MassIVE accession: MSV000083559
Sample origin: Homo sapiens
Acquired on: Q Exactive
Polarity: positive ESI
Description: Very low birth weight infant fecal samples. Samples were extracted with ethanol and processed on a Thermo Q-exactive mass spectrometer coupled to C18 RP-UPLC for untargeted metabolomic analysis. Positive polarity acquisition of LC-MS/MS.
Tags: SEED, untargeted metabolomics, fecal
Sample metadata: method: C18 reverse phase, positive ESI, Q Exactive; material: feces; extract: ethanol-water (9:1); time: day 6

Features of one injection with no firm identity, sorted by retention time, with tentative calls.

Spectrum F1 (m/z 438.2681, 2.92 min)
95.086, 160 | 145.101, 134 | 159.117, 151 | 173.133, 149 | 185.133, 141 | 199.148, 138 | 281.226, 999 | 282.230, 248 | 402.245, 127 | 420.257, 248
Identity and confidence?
C24H40NO4S+; most likely C24H39NO4S as [M+H]+. No structure assigned. Class: Steroids and steroid derivatives. Estimated probability 0.84.
Peak assignments: m/z 95.086 C7H11+; m/z 145.101 C11H13+; m/z 159.117 C12H15+; m/z 173.133 C13H17+; m/z 185.133 C14H17+; m/z 199.148 C15H19+; m/z 281.226 C21H29+; m/z 402.245 C24H36NO2S+ (2 H2O lost); m/z 420.257 C24H38NO3S+ (H2O lost)

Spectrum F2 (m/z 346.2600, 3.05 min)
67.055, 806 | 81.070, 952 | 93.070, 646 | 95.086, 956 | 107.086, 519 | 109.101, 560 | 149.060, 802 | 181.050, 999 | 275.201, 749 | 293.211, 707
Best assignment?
C18H36NO5+; most likely C18H32O5 as [M+NH4]+. No structure assigned. Estimated probability 0.96.
Peak assignments: m/z 67.055 C5H7+; m/z 81.070 C6H9+; m/z 93.070 C7H9+; m/z 95.086 C7H11+; m/z 107.086 C8H11+; m/z 109.101 C8H13+; m/z 149.060 C9H9O2+; m/z 275.201 C18H27O2+ (H9NO3 lost); m/z 293.211 C18H29O3+ (2 H2O + NH3 lost)

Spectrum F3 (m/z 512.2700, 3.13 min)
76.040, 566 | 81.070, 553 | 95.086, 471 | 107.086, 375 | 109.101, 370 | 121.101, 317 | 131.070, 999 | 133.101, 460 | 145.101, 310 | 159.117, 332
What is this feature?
Ion formula probably C26H42NO7S+. A better scan would help confirm this. Estimated probability 0.67.
Peak assignments: m/z 76.040 C2H6NO2+; m/z 81.070 C6H9+; m/z 95.086 C7H11+; m/z 107.086 C8H11+; m/z 109.101 C8H13+; m/z 121.101 C9H13+; m/z 131.070 C6H11O3+; m/z 133.101 C10H13+; m/z 145.101 C11H13+; m/z 159.117 C12H15+
Candidates, with the chance of each: CC(CCC(=O)NCC(=O)O)C1CCC2C3CC=C4CC(OS(=O)(=O)O)CCC4(C)C3CCC12C as [M+H]+ (17%); CC(CCC(=O)NCC(=O)O)C1CCC2C3C(O)CC4CC(OS(=O)(=O)O)CCC4(C)C3CCC12C as [M+H-H2O]+ (3%); something else (80%)
